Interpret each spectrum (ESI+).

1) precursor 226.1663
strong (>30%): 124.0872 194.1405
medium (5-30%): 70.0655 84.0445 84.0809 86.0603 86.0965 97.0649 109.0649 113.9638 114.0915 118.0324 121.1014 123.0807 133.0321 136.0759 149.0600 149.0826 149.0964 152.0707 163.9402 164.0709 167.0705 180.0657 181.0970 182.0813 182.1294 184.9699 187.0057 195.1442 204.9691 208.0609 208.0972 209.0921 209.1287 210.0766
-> Ion C10H20N5O+, likely [M+H]+ of C10H19N5O; structure open. Confidence 0.86. Retention 0.8 min.
Peaks:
- m/z 194.1405 C9H16N5+ loss of CH4O
- m/z 182.1294 C9H16N3O+ loss of CH4N2
- m/z 149.0826 C7H9N4+ loss of C3H11NO
- m/z 136.0759 C8H10NO+ loss of C2H10N4
- m/z 124.0872 C6H10N3+
- m/z 114.0915 C6H12NO+
- m/z 109.0649 C7H9O+
- m/z 97.0649 C6H9O+
- m/z 86.0965 C5H12N+
- m/z 86.0603 C4H8NO+
- m/z 84.0809 C5H10N+
- m/z 84.0445 C4H6NO+
- m/z 70.0655 C4H8N+

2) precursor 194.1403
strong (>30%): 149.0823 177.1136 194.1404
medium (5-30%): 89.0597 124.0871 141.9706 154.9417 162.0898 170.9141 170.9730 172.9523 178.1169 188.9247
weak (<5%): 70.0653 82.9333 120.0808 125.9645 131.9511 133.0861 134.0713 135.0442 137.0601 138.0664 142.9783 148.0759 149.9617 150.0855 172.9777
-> Neutral losses: NH3 to 177.1136, C2H7N to 149.0823. Candidate ion formulas, none certain: C9H16N5+, score 0.75. Top candidate: [M+H]+ of C9H15N5. If C9H16N5+: peaks explained: 149.0823 C7H9N4+, 124.0871 C6H10N3+. Retention 1.1 min.

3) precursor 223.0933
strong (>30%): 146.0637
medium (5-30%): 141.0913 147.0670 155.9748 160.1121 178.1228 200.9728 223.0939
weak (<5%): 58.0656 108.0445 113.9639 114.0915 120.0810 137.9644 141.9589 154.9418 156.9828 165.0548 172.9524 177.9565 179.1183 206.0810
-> By mass alone: 141.0913 C8H13O2+. Retention 0.8 min.

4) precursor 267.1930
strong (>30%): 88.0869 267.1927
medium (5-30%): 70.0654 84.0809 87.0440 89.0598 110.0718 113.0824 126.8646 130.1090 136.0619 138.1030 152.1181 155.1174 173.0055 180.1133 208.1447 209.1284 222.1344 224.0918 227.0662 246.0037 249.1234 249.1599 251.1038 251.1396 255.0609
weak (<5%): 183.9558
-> Neutral losses: C2H7N to 222.1344. By mass alone: 152.1181 C8H14N3+, 138.1030 C7H12N3+, 136.0619 C5H6N5+, 113.0824 C4H9N4+, 89.0598 C4H9O2+, 88.0869 C3H10N3+, 87.0440 C4H7O2+. Possible markers: 136.0619 (protonated adenine), 89.0598 (polyethylene glycol unit). Candidate ion formulas, none certain: C12H23N6O+, score 0.14. Retention 1.2 min.

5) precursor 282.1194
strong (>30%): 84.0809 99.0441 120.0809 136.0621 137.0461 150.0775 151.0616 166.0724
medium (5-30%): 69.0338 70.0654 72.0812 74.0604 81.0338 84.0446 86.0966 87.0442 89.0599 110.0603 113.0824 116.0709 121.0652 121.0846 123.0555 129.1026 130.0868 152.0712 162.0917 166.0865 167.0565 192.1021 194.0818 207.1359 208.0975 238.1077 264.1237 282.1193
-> Best ion formula, uncertain: C11H16N5O4+. Confidence 0.77. Retention 0.5 min.
Peaks:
- m/z 282.1193 C11H16N5O4+ (precursor)
- m/z 167.0565 C6H7N4O2+
- m/z 166.0865 C9H12NO2+
- m/z 166.0724 C6H8N5O+
- m/z 152.0712 C8H10NO2+
- m/z 151.0616 C6H7N4O+
- m/z 150.0775 C6H8N5+
- m/z 137.0461 C5H5N4O+
- m/z 136.0621 C5H6N5+
- m/z 130.0868 C6H12NO2+
- m/z 129.1026 C6H13N2O+
- m/z 123.0555 C6H7N2O+
- m/z 121.0652 C8H9O+
- m/z 120.0809 C8H10N+
- m/z 116.0709 C5H10NO2+
- m/z 113.0824 C4H9N4+
- m/z 110.0603 C6H8NO+
- m/z 99.0441 C5H7O2+
- m/z 89.0599 C4H9O2+
- m/z 87.0442 C4H7O2+
- m/z 86.0966 C5H12N+
- m/z 84.0809 C5H10N+
- m/z 84.0446 C4H6NO+
- m/z 81.0338 C5H5O+
- m/z 74.0604 C3H8NO+
- m/z 72.0812 C4H10N+
- m/z 70.0654 C4H8N+
- m/z 69.0338 C4H5O+

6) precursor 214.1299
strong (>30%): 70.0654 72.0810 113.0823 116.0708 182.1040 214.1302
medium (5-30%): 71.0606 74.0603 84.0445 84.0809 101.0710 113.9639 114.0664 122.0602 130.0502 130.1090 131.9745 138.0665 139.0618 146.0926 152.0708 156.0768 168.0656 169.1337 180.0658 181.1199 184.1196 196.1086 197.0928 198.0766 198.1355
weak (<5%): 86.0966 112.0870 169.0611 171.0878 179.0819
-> Ion C8H16N5O2+, likely [M+H]+ of C8H15N5O2; structure open. Confidence 0.76. Retention 0.4 min.
Peaks:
- m/z 214.1302 C8H16N5O2+ (precursor)
- m/z 184.1196 C7H14N5O+ loss of CH2O
- m/z 182.1040 C7H12N5O+ loss of CH4O
- m/z 171.0878 C6H11N4O2+ loss of C2H5N
- m/z 156.0768 C6H10N3O2+ loss of C2H6N2
- m/z 146.0926 C5H12N3O2+ loss of C3H4N2
- m/z 139.0618 C5H7N4O+ loss of C3H9NO
- m/z 138.0665 C6H8N3O+ loss of C2H8N2O
- m/z 116.0708 C5H10NO2+ loss of C3H6N4
- m/z 114.0664 C4H8N3O+
- m/z 113.0823 C4H9N4+
- m/z 112.0870 C5H10N3+
- m/z 101.0710 C4H9N2O+
- m/z 86.0966 C5H12N+
- m/z 84.0809 C5H10N+
- m/z 84.0445 C4H6NO+
- m/z 74.0603 C3H8NO+
- m/z 72.0810 C4H10N+
- m/z 71.0606 C3H7N2+
- m/z 70.0654 C4H8N+

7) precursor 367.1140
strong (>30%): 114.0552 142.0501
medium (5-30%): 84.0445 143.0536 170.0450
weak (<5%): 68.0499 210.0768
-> Best ion formula, uncertain: C16H19N2O8+. Confidence 0.61. Retention 1.5 min.
Peaks:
- m/z 170.0450 C7H8NO4+
- m/z 142.0501 C6H8NO3+
- m/z 114.0552 C5H8NO2+
- m/z 84.0445 C4H6NO+

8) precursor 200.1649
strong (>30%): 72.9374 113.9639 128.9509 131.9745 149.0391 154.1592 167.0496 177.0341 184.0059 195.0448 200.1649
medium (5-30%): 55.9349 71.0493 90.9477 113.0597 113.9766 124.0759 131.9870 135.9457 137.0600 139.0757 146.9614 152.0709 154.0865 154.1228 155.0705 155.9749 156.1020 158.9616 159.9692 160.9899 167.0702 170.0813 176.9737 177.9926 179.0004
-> Best ion formula, uncertain: C11H22NO2+. Some main peaks are unassigned, so the spectrum may be mixed. Retention 1.2 min.
